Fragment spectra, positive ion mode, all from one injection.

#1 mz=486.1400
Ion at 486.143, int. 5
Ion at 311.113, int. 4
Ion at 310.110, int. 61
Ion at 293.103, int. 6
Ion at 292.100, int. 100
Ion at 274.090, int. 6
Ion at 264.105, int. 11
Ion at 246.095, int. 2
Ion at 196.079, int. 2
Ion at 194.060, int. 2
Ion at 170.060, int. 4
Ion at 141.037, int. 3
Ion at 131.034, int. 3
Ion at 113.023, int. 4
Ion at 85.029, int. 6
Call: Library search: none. Tentative formulas, best first: C21H28NO10S+ (98% of fragment height). Neutral losses: C6H8O6 to 310.110. By mass alone: 85.029 C4H5O2+. Elutes at 2.7 min.

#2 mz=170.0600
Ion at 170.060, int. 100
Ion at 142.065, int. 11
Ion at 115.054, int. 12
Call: Ion formula C11H8NO+; adduct and structure open. (p = 1.00). Elutes at 2.7 min.
Structure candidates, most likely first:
- 3-amino-2-naphthoic acid, Nc1cc2ccccc2cc1C(=O)O as [M+H-H2O]+, p=13%
- Indoleacrylic acid, O=C(O)C=Cc1c[nH]c2ccccc12 as [M+H-H2O]+, p=4%
- pyrrolo[1,2-a]indol-4-one, O=C1c2ccccc2-n2cccc21 as [M+H]+, p=4%
- 2H-indeno[1,2-c]pyrrol-4-one, O=C1c2ccccc2-c2c[nH]cc21 as [M+H]+, p=3%
- 1H-indeno[1,2-b]pyrrol-4-one, O=C1c2ccccc2-c2[nH]ccc21 as [M+H]+, p=3%
- none of these, p=73%
Fragment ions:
- 115.054 C9H7+ (loss of C2HNO)
- 142.065 C10H8N+ (loss of CO)
- 170.060 C11H8NO+ precursor

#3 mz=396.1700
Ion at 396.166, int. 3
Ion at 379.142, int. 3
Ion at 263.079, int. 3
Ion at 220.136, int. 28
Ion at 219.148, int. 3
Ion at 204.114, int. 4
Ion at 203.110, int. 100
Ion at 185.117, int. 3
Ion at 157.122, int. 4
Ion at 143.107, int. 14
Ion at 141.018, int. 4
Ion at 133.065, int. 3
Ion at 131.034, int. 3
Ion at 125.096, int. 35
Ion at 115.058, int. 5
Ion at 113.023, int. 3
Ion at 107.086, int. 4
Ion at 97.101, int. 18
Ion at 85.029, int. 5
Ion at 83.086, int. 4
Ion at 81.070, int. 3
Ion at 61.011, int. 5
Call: Ion formula probably C16H30NO8S+. (p = 0.78). Elutes at 2.6 min.
Fragment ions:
- 61.011 C2H5S+
- 83.086 C6H11+
- 85.029 C4H5O2+
- 97.101 C7H13+
- 115.058 C6H11S+
- 125.096 C8H13O+
- 143.107 C8H15O2+
- 203.110 C10H19O2S+
- 220.136 C10H22NO2S+
- 396.166 C16H30NO8S+ precursor

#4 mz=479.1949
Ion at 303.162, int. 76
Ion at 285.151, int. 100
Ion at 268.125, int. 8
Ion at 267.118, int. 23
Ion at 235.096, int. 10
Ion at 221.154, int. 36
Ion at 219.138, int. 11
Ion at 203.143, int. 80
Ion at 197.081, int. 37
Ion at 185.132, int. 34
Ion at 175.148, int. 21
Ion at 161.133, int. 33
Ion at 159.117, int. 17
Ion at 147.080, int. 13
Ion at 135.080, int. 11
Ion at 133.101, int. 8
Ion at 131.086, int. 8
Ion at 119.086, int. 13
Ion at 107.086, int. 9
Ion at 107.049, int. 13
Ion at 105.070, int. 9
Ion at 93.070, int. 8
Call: Ion formula probably C20H32NO12+. What was isolated is the M+1 isotope of that ion. (p = 0.71). Elutes at 2.5 min.

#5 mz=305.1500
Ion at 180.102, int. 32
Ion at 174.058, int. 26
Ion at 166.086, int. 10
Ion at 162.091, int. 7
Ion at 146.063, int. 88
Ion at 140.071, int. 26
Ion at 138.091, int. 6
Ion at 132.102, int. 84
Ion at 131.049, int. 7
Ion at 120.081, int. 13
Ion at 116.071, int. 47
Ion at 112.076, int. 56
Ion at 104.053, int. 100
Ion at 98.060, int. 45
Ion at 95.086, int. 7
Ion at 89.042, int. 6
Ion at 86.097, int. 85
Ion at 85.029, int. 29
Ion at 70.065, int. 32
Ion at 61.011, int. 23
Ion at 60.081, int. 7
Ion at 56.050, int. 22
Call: Ion formula probably C16H21N2O4+. A better scan would help confirm this. (p = 0.85). Elutes at 2.6 min.
Fragment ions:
- 56.050 C3H6N+
- 60.081 C3H10N+
- 70.065 C4H8N+
- 85.029 C4H5O2+
- 86.097 C5H12N+
- 95.086 C7H11+
- 98.060 C5H8NO+
- 112.076 C6H10NO+
- 116.071 C5H10NO2+
- 120.081 C8H10N+
- 131.049 C9H7O+
- 132.102 C6H14NO2+
- 138.091 C8H12NO+
- 140.071 C7H10NO2+
- 162.091 C10H12NO+
- 166.086 C9H12NO2+
- 180.102 C10H14NO2+

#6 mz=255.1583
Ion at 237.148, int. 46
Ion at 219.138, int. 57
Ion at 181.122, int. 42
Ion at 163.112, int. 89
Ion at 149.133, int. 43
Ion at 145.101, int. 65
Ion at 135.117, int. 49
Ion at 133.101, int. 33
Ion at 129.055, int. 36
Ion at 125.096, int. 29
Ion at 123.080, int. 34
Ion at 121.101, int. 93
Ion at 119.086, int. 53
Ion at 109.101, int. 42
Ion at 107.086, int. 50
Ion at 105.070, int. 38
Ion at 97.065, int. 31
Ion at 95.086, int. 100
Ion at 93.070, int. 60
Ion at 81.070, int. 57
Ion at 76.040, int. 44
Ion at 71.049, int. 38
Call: C14H23O4+; most likely C14H22O4 as [M+H]+. No structure assigned. (p = 0.83). Elutes at 2.7 min.
Fragment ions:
- 71.049 C4H7O+
- 81.070 C6H9+
- 93.070 C7H9+
- 95.086 C7H11+
- 97.065 C6H9O+
- 105.070 C8H9+
- 107.086 C8H11+
- 109.101 C8H13+
- 119.086 C9H11+
- 121.101 C9H13+
- 123.080 C8H11O+
- 125.096 C8H13O+
- 129.055 C6H9O3+
- 133.101 C10H13+
- 135.117 C10H15+
- 145.101 C11H13+
- 149.133 C11H17+
- 163.112 C11H15O+ (loss of C3H8O3)
- 181.122 C11H17O2+ (loss of C3H6O2)
- 219.138 C14H19O2+ (loss of 2 H2O)
- 237.148 C14H21O3+ (loss of H2O)

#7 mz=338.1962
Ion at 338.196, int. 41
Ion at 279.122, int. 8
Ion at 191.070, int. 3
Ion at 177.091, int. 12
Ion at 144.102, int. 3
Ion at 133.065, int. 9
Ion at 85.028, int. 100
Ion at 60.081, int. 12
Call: C18H28NO5+; most likely C18H27NO5 as [M+H]+. No structure assigned. Class: Fatty Acyls. (p = 0.84). Elutes at 2.6 min.
Fragment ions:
- 60.081 C3H10N+
- 85.028 C4H5O2+
- 133.065 C9H9O+
- 177.091 C11H13O2+
- 279.122 C15H19O5+ (loss of C3H9N)
- 338.196 C18H28NO5+ precursor

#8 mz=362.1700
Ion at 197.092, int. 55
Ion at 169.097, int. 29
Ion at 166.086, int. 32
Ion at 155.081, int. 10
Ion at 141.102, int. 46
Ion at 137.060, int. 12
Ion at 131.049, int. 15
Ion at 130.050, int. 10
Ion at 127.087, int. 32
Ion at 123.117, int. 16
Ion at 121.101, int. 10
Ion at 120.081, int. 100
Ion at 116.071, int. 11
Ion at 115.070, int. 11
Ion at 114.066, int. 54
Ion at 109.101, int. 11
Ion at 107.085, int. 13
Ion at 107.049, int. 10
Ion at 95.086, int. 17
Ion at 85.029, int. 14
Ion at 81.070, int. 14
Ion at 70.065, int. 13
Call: Ion formula C18H24N3O5+; adduct and structure open. A better scan would help confirm this. (p = 0.94). Elutes at 2.6 min.
Structure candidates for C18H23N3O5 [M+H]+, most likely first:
- CC(C)C1N=C(O)C(CC(=O)NC(Cc2ccccc2)C(=O)O)N=C1O (in silico), p=11%
- none of these, p=89%
Fragment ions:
- 70.065 C4H8N+
- 81.070 C6H9+
- 85.029 C4H5O2+
- 95.086 C7H11+
- 107.049 C7H7O+
- 107.085 C8H11+
- 109.101 C8H13+
- 114.066 C4H8N3O+
- 120.081 C8H10N+
- 121.101 C9H13+
- 123.117 C9H15+
- 127.087 C6H11N2O+
- 130.050 C5H8NO3+
- 131.049 C9H7O+
- 137.060 C8H9O2+
- 141.102 C7H13N2O+
- 155.081 C7H11N2O2+
- 166.086 C9H12NO2+
- 169.097 C8H13N2O2+
- 197.092 C9H13N2O3+

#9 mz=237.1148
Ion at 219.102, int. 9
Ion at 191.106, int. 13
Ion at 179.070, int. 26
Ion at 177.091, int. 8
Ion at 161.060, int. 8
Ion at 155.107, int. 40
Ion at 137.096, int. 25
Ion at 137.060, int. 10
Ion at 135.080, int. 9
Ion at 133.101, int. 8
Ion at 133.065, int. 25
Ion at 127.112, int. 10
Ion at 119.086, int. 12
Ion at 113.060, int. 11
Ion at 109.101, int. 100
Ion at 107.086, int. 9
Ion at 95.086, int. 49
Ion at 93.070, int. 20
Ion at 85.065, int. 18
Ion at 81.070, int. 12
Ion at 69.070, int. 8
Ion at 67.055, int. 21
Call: C10H21O4S+; most likely C10H20O4S as [M+H]+. No structure assigned. A better scan would help confirm this. (p = 0.86). Elutes at 2.5 min.
Structure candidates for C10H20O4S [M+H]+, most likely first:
- C[S+]([O-])CCCCCCC(O)CC(=O)O (in silico), p=6%
- C[S+]([O-])CCCCCC(O)CCC(=O)O (in silico), p=4%
- none of these, p=90%
Fragment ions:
- 67.055 C5H7+
- 69.070 C5H9+
- 81.070 C6H9+
- 85.065 C5H9O+
- 93.070 C7H9+
- 95.086 C7H11+
- 107.086 C8H11+
- 109.101 C8H13+
- 113.060 C6H9O2+
- 119.086 C9H11+
- 127.112 C8H15O+
- 133.065 C9H9O+
- 133.101 C10H13+
- 135.080 C9H11O+
- 137.060 C8H9O2+
- 137.096 C9H13O+
- 155.107 C9H15O2+ (loss of CH6O2S)

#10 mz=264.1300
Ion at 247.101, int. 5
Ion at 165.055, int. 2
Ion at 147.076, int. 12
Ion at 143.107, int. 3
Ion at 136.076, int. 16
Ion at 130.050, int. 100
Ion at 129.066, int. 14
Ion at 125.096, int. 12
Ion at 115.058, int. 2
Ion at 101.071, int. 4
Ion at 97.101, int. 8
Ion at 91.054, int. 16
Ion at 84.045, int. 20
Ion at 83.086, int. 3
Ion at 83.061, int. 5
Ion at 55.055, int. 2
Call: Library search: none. Formula: undetermined. By mass alone: 147.076 C5H11N2O3+, 130.050 C5H8NO3+, 129.066 C5H9N2O2+, 125.096 C8H13O+, 97.101 C7H13+, 91.054 C7H7+, 84.045 C4H6NO+. Commonly read as 91.054 (benzyl or tropylium), 84.045 (glutamate or glutamine fragment), though other structures fit. Elutes at 2.7 min.

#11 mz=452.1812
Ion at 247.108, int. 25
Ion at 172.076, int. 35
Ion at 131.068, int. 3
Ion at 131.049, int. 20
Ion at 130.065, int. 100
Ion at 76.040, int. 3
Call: Ion formula probably C24H26N3O6+. This ion alone may not settle the call. (p = 0.52). Elutes at 2.6 min.
Fragment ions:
- 130.065 C9H8N+
- 131.049 C9H7O+
- 172.076 C11H10NO+
- 247.108 C13H15N2O3+

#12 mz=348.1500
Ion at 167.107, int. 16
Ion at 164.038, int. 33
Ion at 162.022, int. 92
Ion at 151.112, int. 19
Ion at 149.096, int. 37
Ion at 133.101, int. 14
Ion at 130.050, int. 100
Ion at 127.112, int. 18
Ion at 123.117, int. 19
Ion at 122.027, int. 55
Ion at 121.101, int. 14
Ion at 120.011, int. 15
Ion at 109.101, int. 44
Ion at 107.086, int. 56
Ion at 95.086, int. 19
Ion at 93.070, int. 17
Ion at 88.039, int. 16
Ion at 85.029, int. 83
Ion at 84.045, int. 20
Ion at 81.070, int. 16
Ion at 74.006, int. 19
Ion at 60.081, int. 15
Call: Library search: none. Formula: undetermined. By mass alone: 133.101 C10H13+, 130.050 C5H8NO3+, 127.112 C8H15O+, 123.117 C9H15+, 121.101 C9H13+, 109.101 C8H13+, 107.086 C8H11+, 95.086 C7H11+, 93.070 C7H9+, 88.039 C3H6NO2+, 85.029 C4H5O2+, 84.045 C4H6NO+, 81.070 C6H9+, 60.081 C3H10N+. Commonly read as 85.029 (the acylcarnitine marker), 84.045 (glutamate or glutamine fragment), though other structures fit. Elutes at 2.5 min.

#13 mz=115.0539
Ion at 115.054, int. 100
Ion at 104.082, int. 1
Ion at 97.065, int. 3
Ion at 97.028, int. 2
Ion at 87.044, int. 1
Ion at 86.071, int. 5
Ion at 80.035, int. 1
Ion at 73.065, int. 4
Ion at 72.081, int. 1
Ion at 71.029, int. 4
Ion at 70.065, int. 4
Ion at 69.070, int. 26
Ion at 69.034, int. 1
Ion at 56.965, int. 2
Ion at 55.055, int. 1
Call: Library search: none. Formula: undetermined. Elutes at 2.6 min.

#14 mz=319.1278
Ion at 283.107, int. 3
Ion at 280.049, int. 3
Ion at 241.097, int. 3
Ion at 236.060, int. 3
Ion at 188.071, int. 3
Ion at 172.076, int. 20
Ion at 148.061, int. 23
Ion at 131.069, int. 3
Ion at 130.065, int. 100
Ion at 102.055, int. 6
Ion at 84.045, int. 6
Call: Likely 2-[3-(1H-indol-3-yl)propanoylamino]pentanedioic acid, O=C(O)CCC(NC(=O)CCc1c[nH]c2ccccc12)C(=O)O (C16H18N2O5, [M+H]+). (p = 0.74). Elutes at 2.6 min.
Structure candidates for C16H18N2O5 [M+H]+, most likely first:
- 2-[3-(1H-indol-3-yl)propanoylamino]pentanedioic acid, O=C(O)CCC(NC(=O)CCc1c[nH]c2ccccc12)C(=O)O, p=74%
- 2-(3-indol-1-ylpropanoylamino)pentanedioic acid, O=C(O)CCC(NC(=O)CCn1ccc2ccccc21)C(=O)O, p=4%
- none of these, p=22%
Fragment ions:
- 84.045 C4H6NO+
- 102.055 C4H8NO2+
- 130.065 C9H8N+ indolylmethyl (quinolinium)
- 148.061 C5H10NO4+ (*NC(CCC(=O)O)C(=O)O)
- 172.076 C11H10NO+ (*C(=O)CCc1c[nH]c2ccccc12)

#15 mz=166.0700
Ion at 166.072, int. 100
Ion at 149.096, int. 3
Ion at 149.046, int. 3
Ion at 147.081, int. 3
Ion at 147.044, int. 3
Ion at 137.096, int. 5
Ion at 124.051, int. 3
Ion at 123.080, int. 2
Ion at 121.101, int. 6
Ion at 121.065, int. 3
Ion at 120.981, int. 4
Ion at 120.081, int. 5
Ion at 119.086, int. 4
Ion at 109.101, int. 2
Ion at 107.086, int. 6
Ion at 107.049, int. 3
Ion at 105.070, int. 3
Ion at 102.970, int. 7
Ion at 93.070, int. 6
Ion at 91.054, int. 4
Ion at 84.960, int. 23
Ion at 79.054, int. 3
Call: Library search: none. Formula: undetermined. By mass alone: 120.081 C8H10N+, 119.086 C9H11+, 107.086 C8H11+, 105.070 C8H9+, 93.070 C7H9+, 91.054 C7H7+, 79.054 C6H7+. Commonly read as 120.081 (phenylalanine immonium), 91.054 (benzyl or tropylium), though other structures fit. Elutes at 2.5 min.

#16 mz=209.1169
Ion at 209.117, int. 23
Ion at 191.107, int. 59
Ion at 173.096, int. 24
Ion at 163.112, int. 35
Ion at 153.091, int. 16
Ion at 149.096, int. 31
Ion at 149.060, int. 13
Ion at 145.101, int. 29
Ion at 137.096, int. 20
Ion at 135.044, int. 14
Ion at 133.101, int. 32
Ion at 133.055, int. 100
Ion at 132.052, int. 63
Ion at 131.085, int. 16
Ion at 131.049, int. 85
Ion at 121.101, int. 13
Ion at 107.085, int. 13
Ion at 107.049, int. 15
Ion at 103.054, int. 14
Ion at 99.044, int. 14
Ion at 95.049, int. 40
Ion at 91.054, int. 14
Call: Ion formula C12H17O3+; adduct and structure open. (p = 1.00). Elutes at 2.6 min.
Fragment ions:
- 91.054 C7H7+
- 95.049 C6H7O+
- 99.044 C5H7O2+
- 103.054 C8H7+
- 107.049 C7H7O+
- 107.085 C8H11+
- 121.101 C9H13+ (loss of C3H4O3)
- 131.049 C9H7O+ (loss of C3H10O2)
- 131.085 C10H11+ (loss of C2H6O3)
- 133.101 C10H13+ (loss of C2H4O3)
- 135.044 C8H7O2+ (loss of C4H10O)
- 137.096 C9H13O+ (loss of C3H4O2)
- 145.101 C11H13+ (loss of CH2O2 + H2O)
- 149.060 C9H9O2+ (loss of C3H8O)
- 149.096 C10H13O+ (loss of C2H4O2)
- 153.091 C9H13O2+ (loss of C3H4O)
- 163.112 C11H15O+ (loss of CH2O2)
- 173.096 C12H13O+ (loss of 2 H2O)
- 191.107 C12H15O2+ (loss of H2O)
- 209.117 C12H17O3+ precursor

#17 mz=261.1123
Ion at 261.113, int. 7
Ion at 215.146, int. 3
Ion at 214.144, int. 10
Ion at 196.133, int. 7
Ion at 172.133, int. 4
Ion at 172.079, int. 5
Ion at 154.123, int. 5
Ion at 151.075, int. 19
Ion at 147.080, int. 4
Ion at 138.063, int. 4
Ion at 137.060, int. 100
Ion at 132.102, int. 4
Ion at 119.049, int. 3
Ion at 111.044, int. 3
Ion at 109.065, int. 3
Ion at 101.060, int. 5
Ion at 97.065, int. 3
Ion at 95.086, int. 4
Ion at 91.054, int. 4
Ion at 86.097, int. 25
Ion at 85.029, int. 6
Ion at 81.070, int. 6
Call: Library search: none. Formula: undetermined. By mass alone: 86.097 C5H12N+, 85.029 C4H5O2+, 81.070 C6H9+. Commonly read as 86.097 (leucine or isoleucine immonium), though other structures fit. Elutes at 2.5 min.

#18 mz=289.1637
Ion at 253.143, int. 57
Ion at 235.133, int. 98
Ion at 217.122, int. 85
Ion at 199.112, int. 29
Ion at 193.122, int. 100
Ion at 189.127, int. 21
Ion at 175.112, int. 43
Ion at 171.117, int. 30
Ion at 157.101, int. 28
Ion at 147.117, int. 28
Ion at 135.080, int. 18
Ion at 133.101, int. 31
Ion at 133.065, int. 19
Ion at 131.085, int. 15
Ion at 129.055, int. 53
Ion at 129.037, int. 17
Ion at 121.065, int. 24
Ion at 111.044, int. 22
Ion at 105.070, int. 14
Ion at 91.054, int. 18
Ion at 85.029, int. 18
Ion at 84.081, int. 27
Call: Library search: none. Formula: undetermined. Neutral losses: 2 H2O to 253.143, 3 H2O to 235.133. By mass alone: 171.117 C13H15+, 157.101 C12H13+, 147.117 C11H15+, 133.101 C10H13+, 131.085 C10H11+, 105.070 C8H9+, 91.054 C7H7+, 85.029 C4H5O2+, 84.081 C5H10N+. Commonly read as 91.054 (benzyl or tropylium), 84.081 (lysine or pipecolate immonium), though other structures fit. Elutes at 2.5 min.

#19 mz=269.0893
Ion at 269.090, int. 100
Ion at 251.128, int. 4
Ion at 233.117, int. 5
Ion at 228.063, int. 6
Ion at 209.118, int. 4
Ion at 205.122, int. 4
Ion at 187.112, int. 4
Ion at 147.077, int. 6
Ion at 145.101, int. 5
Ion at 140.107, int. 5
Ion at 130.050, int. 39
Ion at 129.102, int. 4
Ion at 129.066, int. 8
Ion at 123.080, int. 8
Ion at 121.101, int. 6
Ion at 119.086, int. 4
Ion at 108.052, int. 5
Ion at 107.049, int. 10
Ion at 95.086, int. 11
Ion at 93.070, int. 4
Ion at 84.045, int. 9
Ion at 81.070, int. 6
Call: C13H14N2NaO3+; most likely C13H14N2O3 as [M+Na]+. No structure assigned. A better scan would help confirm this. (p = 0.78). Elutes at 2.6 min.
Structure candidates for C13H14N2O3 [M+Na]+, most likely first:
- Antineoplaston A10, O=C1CCC(NC(=O)Cc2ccccc2)C(=O)N1, p=19%
- none of these, p=81%
Fragment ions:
- 81.070 C6H9+
- 84.045 C4H6NO+
- 93.070 C7H9+
- 95.086 C7H11+
- 107.049 C7H7O+
- 119.086 C9H11+
- 121.101 C9H13+
- 123.080 C8H11O+
- 129.066 C5H9N2O2+
- 130.050 C5H8NO3+
- 145.101 C11H13+
- 147.077 C5H11N2O3+
- 228.063 C11H11NNaO3+ (loss of C2H3N)
- 269.090 C13H14N2NaO3+ precursor

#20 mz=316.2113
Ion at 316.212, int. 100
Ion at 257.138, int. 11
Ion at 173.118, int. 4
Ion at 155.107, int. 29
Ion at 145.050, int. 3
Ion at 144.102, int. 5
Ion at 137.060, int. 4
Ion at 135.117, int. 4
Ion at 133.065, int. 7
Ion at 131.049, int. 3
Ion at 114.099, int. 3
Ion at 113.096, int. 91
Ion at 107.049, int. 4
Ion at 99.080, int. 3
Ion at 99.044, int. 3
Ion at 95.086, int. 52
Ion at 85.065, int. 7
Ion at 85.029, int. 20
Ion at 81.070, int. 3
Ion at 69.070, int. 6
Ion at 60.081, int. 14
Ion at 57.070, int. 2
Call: C16H30NO5+; most likely C16H29NO5 as [M+H]+. No structure assigned. (p = 0.88). Elutes at 2.6 min.
Fragment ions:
- 60.081 C3H10N+
- 69.070 C5H9+
- 85.029 C4H5O2+
- 85.065 C5H9O+
- 95.086 C7H11+
- 113.096 C7H13O+
- 133.065 C9H9O+
- 135.117 C10H15+
- 137.060 C8H9O2+
- 144.102 C7H14NO2+
- 155.107 C9H15O2+
- 173.118 C9H17O3+
- 257.138 C13H21O5+ (loss of C3H9N)
- 316.212 C16H30NO5+ precursor

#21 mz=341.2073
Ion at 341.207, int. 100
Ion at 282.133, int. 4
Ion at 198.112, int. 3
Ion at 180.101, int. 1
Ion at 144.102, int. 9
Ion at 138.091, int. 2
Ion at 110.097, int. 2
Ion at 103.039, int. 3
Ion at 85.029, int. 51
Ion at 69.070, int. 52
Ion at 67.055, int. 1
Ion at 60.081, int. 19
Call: Ion formula probably C17H29N2O5+. A better scan would help confirm this. (p = 0.72). Elutes at 2.6 min.
Fragment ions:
- 60.081 C3H10N+
- 69.070 C5H9+
- 85.029 C4H5O2+
- 103.039 C4H7O3+
- 144.102 C7H14NO2+
- 198.112 C10H16NO3+
- 282.133 C14H20NO5+ (loss of C3H9N)
- 341.207 C17H29N2O5+ precursor

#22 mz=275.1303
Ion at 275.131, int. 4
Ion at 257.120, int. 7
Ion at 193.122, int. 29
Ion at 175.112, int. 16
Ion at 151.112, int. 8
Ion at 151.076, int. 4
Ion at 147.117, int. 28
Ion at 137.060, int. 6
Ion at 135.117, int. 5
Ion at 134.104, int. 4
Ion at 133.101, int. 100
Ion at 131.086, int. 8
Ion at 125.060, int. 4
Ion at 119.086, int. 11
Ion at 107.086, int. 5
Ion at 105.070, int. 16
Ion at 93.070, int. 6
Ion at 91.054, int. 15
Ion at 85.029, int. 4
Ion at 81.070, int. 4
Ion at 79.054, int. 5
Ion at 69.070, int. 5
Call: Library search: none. Tentative formulas, best first: C13H23O4S+ (97% of fragment height). If right, neutral C13H22O4S, [M+H]+. Under C13H23O4S+: peaks explained: 257.120 C13H21O3S+, 193.122 C12H17O2+, 175.112 C12H15O+, 151.112 C10H15O+, 151.076 C9H11O2+, 147.117 C11H15+, 137.060 C8H9O2+, 135.117 C10H15+, 133.101 C10H13+, 131.086 C10H11+, 125.060 C7H9O2+, 119.086 C9H11+, 107.086 C8H11+, 105.070 C8H9+, 93.070 C7H9+, 91.054 C7H7+, 85.029 C4H5O2+, 79.054 C6H7+, 69.070 C5H9+. Elutes at 2.6 min.

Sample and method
Source: Homo sapiens
Acquired on: Q Exactive
Study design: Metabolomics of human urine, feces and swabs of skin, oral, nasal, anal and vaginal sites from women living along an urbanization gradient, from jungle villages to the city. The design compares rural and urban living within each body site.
This injection: clinical group: healthy; method: C18 positive ESI, Q Exactive; material: urine; extract: methanol
Dataset: Amerindians UrbanizationGradient
Tags: feces, urine, skin, urban
